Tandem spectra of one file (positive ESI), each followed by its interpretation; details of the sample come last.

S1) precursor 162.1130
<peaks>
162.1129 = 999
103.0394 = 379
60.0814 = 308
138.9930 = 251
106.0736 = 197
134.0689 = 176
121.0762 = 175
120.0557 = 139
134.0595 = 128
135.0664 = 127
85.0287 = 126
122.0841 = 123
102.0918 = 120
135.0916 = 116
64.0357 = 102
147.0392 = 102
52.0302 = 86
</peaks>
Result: The ion is C7H16NO3+. Eluted at 726 s.

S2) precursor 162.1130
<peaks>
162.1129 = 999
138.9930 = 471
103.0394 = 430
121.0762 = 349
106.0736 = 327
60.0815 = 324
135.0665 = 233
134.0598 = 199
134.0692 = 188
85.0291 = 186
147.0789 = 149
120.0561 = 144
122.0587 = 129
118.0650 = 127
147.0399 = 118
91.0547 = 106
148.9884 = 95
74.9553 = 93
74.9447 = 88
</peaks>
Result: The ion is C7H16NO3+. Eluted at 726 s.

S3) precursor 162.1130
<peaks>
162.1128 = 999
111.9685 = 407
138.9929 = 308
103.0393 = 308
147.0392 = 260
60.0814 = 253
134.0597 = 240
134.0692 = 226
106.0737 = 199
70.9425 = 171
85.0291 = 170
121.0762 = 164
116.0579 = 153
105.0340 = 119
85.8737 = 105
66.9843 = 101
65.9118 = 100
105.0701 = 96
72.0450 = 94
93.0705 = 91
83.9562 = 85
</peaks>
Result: The ion is C7H16NO3+. Eluted at 727 s.

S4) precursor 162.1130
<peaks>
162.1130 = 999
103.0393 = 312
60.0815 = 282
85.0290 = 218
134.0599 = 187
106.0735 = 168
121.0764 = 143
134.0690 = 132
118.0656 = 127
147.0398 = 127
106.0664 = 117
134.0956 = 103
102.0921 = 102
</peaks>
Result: The ion is C7H16NO3+. Eluted at 727 s.

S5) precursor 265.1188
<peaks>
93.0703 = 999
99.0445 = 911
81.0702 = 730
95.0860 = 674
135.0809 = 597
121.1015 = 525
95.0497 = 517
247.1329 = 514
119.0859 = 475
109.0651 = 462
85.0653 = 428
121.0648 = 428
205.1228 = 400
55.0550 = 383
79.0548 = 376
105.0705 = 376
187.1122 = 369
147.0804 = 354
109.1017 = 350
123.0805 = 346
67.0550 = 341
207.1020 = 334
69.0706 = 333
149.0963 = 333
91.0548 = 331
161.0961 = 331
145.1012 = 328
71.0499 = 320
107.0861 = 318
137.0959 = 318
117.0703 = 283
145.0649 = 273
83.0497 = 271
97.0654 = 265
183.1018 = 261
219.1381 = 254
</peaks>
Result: Ion formula probably C13H17N2O4+. This scan alone may not settle the call. Eluted at 731 s.
Peak assignments: 55.0550: C4H7+; 67.0550: C5H7+; 69.0706: C5H9+; 71.0499: C4H7O+; 79.0548: C6H7+; 81.0702: C6H9+; 83.0497: C5H7O+; 85.0653: C5H9O+; 91.0548: C7H7+; 93.0703: C7H9+; 95.0497: C6H7O+; 95.0860: C7H11+; 97.0654: C6H9O+; 99.0445: C5H7O2+; 105.0705: C8H9+; 107.0861: C8H11+; 109.0651: C7H9O+; 109.1017: C8H13+; 117.0703: C9H9+; 119.0859: C9H11+; 121.0648: C8H9O+; 121.1015: C9H13+; 123.0805: C8H11O+; 135.0809: C9H11O+; 137.0959: C9H13O+; 145.0649: C10H9O+; 145.1012: C11H13+; 147.0804: C10H11O+; 149.0963: C10H13O+; 161.0961: C11H13O+; 183.1018: C10H15O3+; 207.1020: C12H15O3+
Ranked candidates for C13H16N2O4 [M+H]+: Phenylacetylglutamine, NC(=O)CCC(NC(=O)Cc1ccccc1)C(=O)O 0.17; something else 0.83

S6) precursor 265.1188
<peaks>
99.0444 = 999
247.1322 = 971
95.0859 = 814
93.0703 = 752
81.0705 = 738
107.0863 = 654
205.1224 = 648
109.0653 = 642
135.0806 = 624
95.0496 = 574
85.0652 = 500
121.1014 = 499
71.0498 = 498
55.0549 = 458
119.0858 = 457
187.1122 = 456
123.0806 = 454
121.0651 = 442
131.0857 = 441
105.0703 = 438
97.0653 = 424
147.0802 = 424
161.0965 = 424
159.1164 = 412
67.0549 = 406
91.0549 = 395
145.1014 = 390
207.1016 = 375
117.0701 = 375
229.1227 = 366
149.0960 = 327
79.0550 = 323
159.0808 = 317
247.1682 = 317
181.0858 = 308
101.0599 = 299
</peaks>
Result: Ion formula probably C13H17N2O4+. This scan alone may not settle the call. Eluted at 731 s.
Peak assignments: 55.0549: C4H7+; 67.0549: C5H7+; 71.0498: C4H7O+; 79.0550: C6H7+; 81.0705: C6H9+; 85.0652: C5H9O+; 91.0549: C7H7+; 93.0703: C7H9+; 95.0496: C6H7O+; 95.0859: C7H11+; 97.0653: C6H9O+; 99.0444: C5H7O2+; 101.0599: C5H9O2+; 105.0703: C8H9+; 107.0863: C8H11+; 109.0653: C7H9O+; 117.0701: C9H9+; 119.0858: C9H11+; 121.0651: C8H9O+; 121.1014: C9H13+; 123.0806: C8H11O+; 131.0857: C10H11+; 135.0806: C9H11O+; 145.1014: C11H13+; 147.0802: C10H11O+; 149.0960: C10H13O+; 159.0808: C11H11O+; 159.1164: C12H15+; 161.0965: C11H13O+; 181.0858: C10H13O3+; 207.1016: C12H15O3+
Ranked candidates for C13H16N2O4 [M+H]+: Phenylacetylglutamine, NC(=O)CCC(NC(=O)Cc1ccccc1)C(=O)O 0.17; something else 0.83

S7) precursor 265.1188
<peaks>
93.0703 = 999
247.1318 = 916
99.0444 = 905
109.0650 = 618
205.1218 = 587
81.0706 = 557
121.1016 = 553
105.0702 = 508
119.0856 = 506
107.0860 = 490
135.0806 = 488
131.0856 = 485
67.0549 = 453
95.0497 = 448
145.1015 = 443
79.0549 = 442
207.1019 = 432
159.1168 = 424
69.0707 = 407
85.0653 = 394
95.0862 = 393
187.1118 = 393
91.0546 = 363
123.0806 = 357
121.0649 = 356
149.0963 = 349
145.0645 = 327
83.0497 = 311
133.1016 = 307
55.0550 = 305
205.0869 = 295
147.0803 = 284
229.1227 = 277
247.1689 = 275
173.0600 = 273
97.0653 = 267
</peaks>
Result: Ion formula probably C13H17N2O4+. This scan alone may not settle the call. Eluted at 730 s.
Peak assignments: 55.0550: C4H7+; 67.0549: C5H7+; 69.0707: C5H9+; 79.0549: C6H7+; 81.0706: C6H9+; 83.0497: C5H7O+; 85.0653: C5H9O+; 91.0546: C7H7+; 93.0703: C7H9+; 95.0497: C6H7O+; 95.0862: C7H11+; 97.0653: C6H9O+; 99.0444: C5H7O2+; 105.0702: C8H9+; 107.0860: C8H11+; 109.0650: C7H9O+; 119.0856: C9H11+; 121.0649: C8H9O+; 121.1016: C9H13+; 123.0806: C8H11O+; 131.0856: C10H11+; 133.1016: C10H13+; 135.0806: C9H11O+; 145.0645: C10H9O+; 145.1015: C11H13+; 147.0803: C10H11O+; 149.0963: C10H13O+; 159.1168: C12H15+; 173.0600: C11H9O2+; 205.0869: C12H13O3+; 207.1019: C12H15O3+
Ranked candidates for C13H16N2O4 [M+H]+: Phenylacetylglutamine, NC(=O)CCC(NC(=O)Cc1ccccc1)C(=O)O 0.17; something else 0.83

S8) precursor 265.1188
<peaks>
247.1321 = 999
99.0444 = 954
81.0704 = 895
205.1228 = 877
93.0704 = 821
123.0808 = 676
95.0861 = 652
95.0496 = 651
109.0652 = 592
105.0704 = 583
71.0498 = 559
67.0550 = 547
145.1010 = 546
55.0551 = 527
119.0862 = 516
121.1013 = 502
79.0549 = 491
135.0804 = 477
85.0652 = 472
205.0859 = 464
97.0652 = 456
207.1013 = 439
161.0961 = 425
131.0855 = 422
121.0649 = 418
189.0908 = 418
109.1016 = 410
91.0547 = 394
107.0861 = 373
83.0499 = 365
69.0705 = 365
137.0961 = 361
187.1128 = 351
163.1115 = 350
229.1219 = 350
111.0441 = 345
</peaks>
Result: Ion formula probably C13H17N2O4+. This scan alone may not settle the call. Eluted at 730 s.
Peak assignments: 55.0551: C4H7+; 67.0550: C5H7+; 69.0705: C5H9+; 71.0498: C4H7O+; 79.0549: C6H7+; 81.0704: C6H9+; 83.0499: C5H7O+; 85.0652: C5H9O+; 91.0547: C7H7+; 93.0704: C7H9+; 95.0496: C6H7O+; 95.0861: C7H11+; 97.0652: C6H9O+; 99.0444: C5H7O2+; 105.0704: C8H9+; 107.0861: C8H11+; 109.0652: C7H9O+; 109.1016: C8H13+; 111.0441: C6H7O2+; 119.0862: C9H11+; 121.0649: C8H9O+; 121.1013: C9H13+; 123.0808: C8H11O+; 131.0855: C10H11+; 135.0804: C9H11O+; 137.0961: C9H13O+; 145.1010: C11H13+; 161.0961: C11H13O+; 163.1115: C11H15O+; 189.0908: C12H13O2+; 205.0859: C12H13O3+; 207.1013: C12H15O3+
Ranked candidates for C13H16N2O4 [M+H]+: Phenylacetylglutamine, NC(=O)CCC(NC(=O)Cc1ccccc1)C(=O)O 0.17; something else 0.83

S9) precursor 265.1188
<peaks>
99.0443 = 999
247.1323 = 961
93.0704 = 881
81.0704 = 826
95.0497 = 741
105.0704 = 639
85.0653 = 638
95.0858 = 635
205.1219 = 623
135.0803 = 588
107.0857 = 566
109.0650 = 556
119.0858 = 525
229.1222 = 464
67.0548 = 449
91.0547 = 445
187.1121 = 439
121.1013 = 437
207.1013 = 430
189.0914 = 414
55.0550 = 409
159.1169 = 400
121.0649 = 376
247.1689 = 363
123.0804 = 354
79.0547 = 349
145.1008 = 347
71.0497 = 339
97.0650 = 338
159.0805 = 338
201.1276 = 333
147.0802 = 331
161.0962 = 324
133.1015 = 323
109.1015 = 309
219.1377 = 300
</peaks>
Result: Ion formula probably C13H17N2O4+. This scan alone may not settle the call. Eluted at 733 s.
Peak assignments: 55.0550: C4H7+; 67.0548: C5H7+; 71.0497: C4H7O+; 79.0547: C6H7+; 81.0704: C6H9+; 85.0653: C5H9O+; 91.0547: C7H7+; 93.0704: C7H9+; 95.0497: C6H7O+; 95.0858: C7H11+; 97.0650: C6H9O+; 99.0443: C5H7O2+; 105.0704: C8H9+; 107.0857: C8H11+; 109.0650: C7H9O+; 109.1015: C8H13+; 119.0858: C9H11+; 121.0649: C8H9O+; 121.1013: C9H13+; 123.0804: C8H11O+; 133.1015: C10H13+; 135.0803: C9H11O+; 145.1008: C11H13+; 147.0802: C10H11O+; 159.0805: C11H11O+; 159.1169: C12H15+; 161.0962: C11H13O+; 189.0914: C12H13O2+; 207.1013: C12H15O3+
Ranked candidates for C13H16N2O4 [M+H]+: Phenylacetylglutamine, NC(=O)CCC(NC(=O)Cc1ccccc1)C(=O)O 0.17; something else 0.83

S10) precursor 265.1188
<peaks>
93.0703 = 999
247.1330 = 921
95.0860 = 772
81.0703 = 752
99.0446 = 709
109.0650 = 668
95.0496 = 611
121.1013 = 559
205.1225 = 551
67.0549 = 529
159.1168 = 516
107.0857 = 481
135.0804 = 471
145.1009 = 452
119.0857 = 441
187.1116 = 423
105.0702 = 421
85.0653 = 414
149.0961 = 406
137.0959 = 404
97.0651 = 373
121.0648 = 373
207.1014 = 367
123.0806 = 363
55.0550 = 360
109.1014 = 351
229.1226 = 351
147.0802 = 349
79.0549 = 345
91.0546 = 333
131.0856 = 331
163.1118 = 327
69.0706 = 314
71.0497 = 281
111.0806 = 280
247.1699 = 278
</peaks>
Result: Ion formula probably C13H17N2O4+. This scan alone may not settle the call. Eluted at 733 s.
Peak assignments: 55.0550: C4H7+; 67.0549: C5H7+; 69.0706: C5H9+; 71.0497: C4H7O+; 79.0549: C6H7+; 81.0703: C6H9+; 85.0653: C5H9O+; 91.0546: C7H7+; 93.0703: C7H9+; 95.0496: C6H7O+; 95.0860: C7H11+; 97.0651: C6H9O+; 99.0446: C5H7O2+; 105.0702: C8H9+; 107.0857: C8H11+; 109.0650: C7H9O+; 109.1014: C8H13+; 111.0806: C7H11O+; 119.0857: C9H11+; 121.0648: C8H9O+; 121.1013: C9H13+; 123.0806: C8H11O+; 131.0856: C10H11+; 135.0804: C9H11O+; 137.0959: C9H13O+; 145.1009: C11H13+; 147.0802: C10H11O+; 149.0961: C10H13O+; 159.1168: C12H15+; 163.1118: C11H15O+; 207.1014: C12H15O3+
Ranked candidates for C13H16N2O4 [M+H]+: Phenylacetylglutamine, NC(=O)CCC(NC(=O)Cc1ccccc1)C(=O)O 0.17; something else 0.83

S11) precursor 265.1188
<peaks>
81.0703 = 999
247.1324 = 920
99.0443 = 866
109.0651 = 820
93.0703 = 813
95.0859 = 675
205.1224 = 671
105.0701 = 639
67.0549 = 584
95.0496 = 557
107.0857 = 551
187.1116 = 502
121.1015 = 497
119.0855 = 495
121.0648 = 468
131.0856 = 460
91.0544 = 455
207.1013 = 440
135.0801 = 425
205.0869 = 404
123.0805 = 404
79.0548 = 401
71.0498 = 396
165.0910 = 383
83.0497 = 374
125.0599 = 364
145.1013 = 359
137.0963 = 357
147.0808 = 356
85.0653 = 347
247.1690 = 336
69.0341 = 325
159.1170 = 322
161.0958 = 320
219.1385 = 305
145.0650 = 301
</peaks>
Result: Ion formula probably C13H17N2O4+. This scan alone may not settle the call. Eluted at 728 s.
Peak assignments: 67.0549: C5H7+; 69.0341: C4H5O+; 71.0498: C4H7O+; 79.0548: C6H7+; 81.0703: C6H9+; 83.0497: C5H7O+; 85.0653: C5H9O+; 91.0544: C7H7+; 93.0703: C7H9+; 95.0496: C6H7O+; 95.0859: C7H11+; 99.0443: C5H7O2+; 105.0701: C8H9+; 107.0857: C8H11+; 109.0651: C7H9O+; 119.0855: C9H11+; 121.0648: C8H9O+; 121.1015: C9H13+; 123.0805: C8H11O+; 125.0599: C7H9O2+; 131.0856: C10H11+; 135.0801: C9H11O+; 137.0963: C9H13O+; 145.0650: C10H9O+; 145.1013: C11H13+; 147.0808: C10H11O+; 159.1170: C12H15+; 161.0958: C11H13O+; 165.0910: C10H13O2+; 205.0869: C12H13O3+; 207.1013: C12H15O3+
Ranked candidates for C13H16N2O4 [M+H]+: Phenylacetylglutamine, NC(=O)CCC(NC(=O)Cc1ccccc1)C(=O)O 0.17; something else 0.83

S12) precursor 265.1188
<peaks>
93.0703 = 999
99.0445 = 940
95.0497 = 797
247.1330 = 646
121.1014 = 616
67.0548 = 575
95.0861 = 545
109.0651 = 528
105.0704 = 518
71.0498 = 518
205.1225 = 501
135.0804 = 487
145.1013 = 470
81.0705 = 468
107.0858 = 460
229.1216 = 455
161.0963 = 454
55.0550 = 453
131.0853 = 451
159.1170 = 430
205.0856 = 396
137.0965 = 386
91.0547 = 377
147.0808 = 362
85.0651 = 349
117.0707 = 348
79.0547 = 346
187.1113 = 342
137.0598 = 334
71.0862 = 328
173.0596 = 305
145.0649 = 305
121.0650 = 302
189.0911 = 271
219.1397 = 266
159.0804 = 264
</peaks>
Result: Ion formula probably C13H17N2O4+. This scan alone may not settle the call. Eluted at 726 s.
Peak assignments: 55.0550: C4H7+; 67.0548: C5H7+; 71.0498: C4H7O+; 71.0862: C5H11+; 79.0547: C6H7+; 81.0705: C6H9+; 85.0651: C5H9O+; 91.0547: C7H7+; 93.0703: C7H9+; 95.0497: C6H7O+; 95.0861: C7H11+; 99.0445: C5H7O2+; 105.0704: C8H9+; 107.0858: C8H11+; 109.0651: C7H9O+; 117.0707: C9H9+; 121.0650: C8H9O+; 121.1014: C9H13+; 131.0853: C10H11+; 135.0804: C9H11O+; 137.0598: C8H9O2+; 137.0965: C9H13O+; 145.0649: C10H9O+; 145.1013: C11H13+; 147.0808: C10H11O+; 159.0804: C11H11O+; 159.1170: C12H15+; 161.0963: C11H13O+; 173.0596: C11H9O2+; 189.0911: C12H13O2+; 205.0856: C12H13O3+

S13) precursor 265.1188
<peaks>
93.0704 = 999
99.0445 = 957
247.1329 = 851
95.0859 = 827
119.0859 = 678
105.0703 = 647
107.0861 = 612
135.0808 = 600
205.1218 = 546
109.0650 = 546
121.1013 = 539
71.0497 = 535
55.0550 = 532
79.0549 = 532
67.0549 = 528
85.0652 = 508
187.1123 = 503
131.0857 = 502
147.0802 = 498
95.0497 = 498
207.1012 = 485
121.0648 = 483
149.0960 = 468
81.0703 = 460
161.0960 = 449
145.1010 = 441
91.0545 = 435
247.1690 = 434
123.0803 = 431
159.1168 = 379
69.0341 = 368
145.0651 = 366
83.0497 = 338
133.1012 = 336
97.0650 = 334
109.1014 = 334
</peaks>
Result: Ion formula probably C13H17N2O4+. This scan alone may not settle the call. Eluted at 732 s.
Peak assignments: 55.0550: C4H7+; 67.0549: C5H7+; 69.0341: C4H5O+; 71.0497: C4H7O+; 79.0549: C6H7+; 81.0703: C6H9+; 83.0497: C5H7O+; 85.0652: C5H9O+; 91.0545: C7H7+; 93.0704: C7H9+; 95.0497: C6H7O+; 95.0859: C7H11+; 97.0650: C6H9O+; 99.0445: C5H7O2+; 105.0703: C8H9+; 107.0861: C8H11+; 109.0650: C7H9O+; 109.1014: C8H13+; 119.0859: C9H11+; 121.0648: C8H9O+; 121.1013: C9H13+; 123.0803: C8H11O+; 131.0857: C10H11+; 133.1012: C10H13+; 135.0808: C9H11O+; 145.0651: C10H9O+; 145.1010: C11H13+; 147.0802: C10H11O+; 149.0960: C10H13O+; 159.1168: C12H15+; 161.0960: C11H13O+; 207.1012: C12H15O3+
Ranked candidates for C13H16N2O4 [M+H]+: Phenylacetylglutamine, NC(=O)CCC(NC(=O)Cc1ccccc1)C(=O)O 0.17; something else 0.83

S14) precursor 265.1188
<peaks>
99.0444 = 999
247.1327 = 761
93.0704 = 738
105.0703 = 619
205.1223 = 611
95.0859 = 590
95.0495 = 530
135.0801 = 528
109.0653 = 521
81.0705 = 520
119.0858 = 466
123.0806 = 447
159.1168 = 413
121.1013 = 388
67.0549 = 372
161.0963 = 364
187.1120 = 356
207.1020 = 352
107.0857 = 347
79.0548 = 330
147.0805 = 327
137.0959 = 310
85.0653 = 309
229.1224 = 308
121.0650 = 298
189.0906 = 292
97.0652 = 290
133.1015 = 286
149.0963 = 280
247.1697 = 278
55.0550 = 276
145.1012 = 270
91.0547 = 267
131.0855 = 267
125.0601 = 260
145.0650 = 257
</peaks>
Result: Ion formula probably C13H17N2O4+. This scan alone may not settle the call. Eluted at 734 s.
Peak assignments: 55.0550: C4H7+; 67.0549: C5H7+; 79.0548: C6H7+; 81.0705: C6H9+; 85.0653: C5H9O+; 91.0547: C7H7+; 93.0704: C7H9+; 95.0495: C6H7O+; 95.0859: C7H11+; 97.0652: C6H9O+; 99.0444: C5H7O2+; 105.0703: C8H9+; 107.0857: C8H11+; 109.0653: C7H9O+; 119.0858: C9H11+; 121.0650: C8H9O+; 121.1013: C9H13+; 123.0806: C8H11O+; 125.0601: C7H9O2+; 131.0855: C10H11+; 133.1015: C10H13+; 135.0801: C9H11O+; 137.0959: C9H13O+; 145.0650: C10H9O+; 145.1012: C11H13+; 147.0805: C10H11O+; 149.0963: C10H13O+; 159.1168: C12H15+; 161.0963: C11H13O+; 189.0906: C12H13O2+; 207.1020: C12H15O3+
Ranked candidates for C13H16N2O4 [M+H]+: Phenylacetylglutamine, NC(=O)CCC(NC(=O)Cc1ccccc1)C(=O)O 0.17; something else 0.83

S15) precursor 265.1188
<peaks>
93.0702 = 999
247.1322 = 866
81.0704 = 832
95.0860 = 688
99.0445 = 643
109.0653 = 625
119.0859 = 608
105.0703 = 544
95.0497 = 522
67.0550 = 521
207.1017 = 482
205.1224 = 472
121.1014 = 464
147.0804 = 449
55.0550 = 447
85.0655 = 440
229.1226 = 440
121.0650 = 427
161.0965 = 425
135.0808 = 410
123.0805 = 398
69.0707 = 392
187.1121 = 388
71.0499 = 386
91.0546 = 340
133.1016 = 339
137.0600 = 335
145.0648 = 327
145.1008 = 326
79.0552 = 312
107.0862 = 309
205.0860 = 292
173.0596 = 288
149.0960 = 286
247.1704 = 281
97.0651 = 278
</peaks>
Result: Ion formula probably C13H17N2O4+. This scan alone may not settle the call. Eluted at 728 s.
Peak assignments: 55.0550: C4H7+; 67.0550: C5H7+; 69.0707: C5H9+; 71.0499: C4H7O+; 79.0552: C6H7+; 81.0704: C6H9+; 85.0655: C5H9O+; 91.0546: C7H7+; 93.0702: C7H9+; 95.0497: C6H7O+; 95.0860: C7H11+; 97.0651: C6H9O+; 99.0445: C5H7O2+; 105.0703: C8H9+; 107.0862: C8H11+; 109.0653: C7H9O+; 119.0859: C9H11+; 121.0650: C8H9O+; 121.1014: C9H13+; 123.0805: C8H11O+; 133.1016: C10H13+; 135.0808: C9H11O+; 137.0600: C8H9O2+; 145.0648: C10H9O+; 145.1008: C11H13+; 147.0804: C10H11O+; 149.0960: C10H13O+; 161.0965: C11H13O+; 173.0596: C11H9O2+; 205.0860: C12H13O3+; 207.1017: C12H15O3+

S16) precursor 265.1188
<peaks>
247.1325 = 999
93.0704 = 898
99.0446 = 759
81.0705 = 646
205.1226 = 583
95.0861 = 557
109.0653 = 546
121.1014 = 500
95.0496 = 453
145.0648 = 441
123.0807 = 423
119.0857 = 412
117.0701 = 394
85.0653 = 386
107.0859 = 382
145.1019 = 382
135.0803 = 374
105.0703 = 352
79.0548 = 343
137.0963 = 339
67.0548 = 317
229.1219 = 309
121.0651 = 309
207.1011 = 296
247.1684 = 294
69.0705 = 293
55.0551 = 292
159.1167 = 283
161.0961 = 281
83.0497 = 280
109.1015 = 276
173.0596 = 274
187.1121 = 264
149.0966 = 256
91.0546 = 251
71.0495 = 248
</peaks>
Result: Ion formula probably C13H17N2O4+. This scan alone may not settle the call. Eluted at 729 s.
Peak assignments: 55.0551: C4H7+; 67.0548: C5H7+; 69.0705: C5H9+; 71.0495: C4H7O+; 79.0548: C6H7+; 81.0705: C6H9+; 83.0497: C5H7O+; 85.0653: C5H9O+; 91.0546: C7H7+; 93.0704: C7H9+; 95.0496: C6H7O+; 95.0861: C7H11+; 99.0446: C5H7O2+; 105.0703: C8H9+; 107.0859: C8H11+; 109.0653: C7H9O+; 109.1015: C8H13+; 117.0701: C9H9+; 119.0857: C9H11+; 121.0651: C8H9O+; 121.1014: C9H13+; 123.0807: C8H11O+; 135.0803: C9H11O+; 137.0963: C9H13O+; 145.0648: C10H9O+; 145.1019: C11H13+; 149.0966: C10H13O+; 159.1167: C12H15+; 161.0961: C11H13O+; 173.0596: C11H9O2+; 207.1011: C12H15O3+
Ranked candidates for C13H16N2O4 [M+H]+: Phenylacetylglutamine, NC(=O)CCC(NC(=O)Cc1ccccc1)C(=O)O 0.17; something else 0.83

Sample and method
Source given for the study: chemicals
MS platform: Q Exactive Plus
Study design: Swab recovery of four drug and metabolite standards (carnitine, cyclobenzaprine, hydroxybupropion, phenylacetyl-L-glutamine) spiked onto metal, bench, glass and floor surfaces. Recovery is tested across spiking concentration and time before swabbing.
Time: 10080 min
Dose: 0.00005 uM
Setting: Metal surface
Material: cyclobenzaprine
Dataset: Swabbing Project Massive Documents data
Keywords: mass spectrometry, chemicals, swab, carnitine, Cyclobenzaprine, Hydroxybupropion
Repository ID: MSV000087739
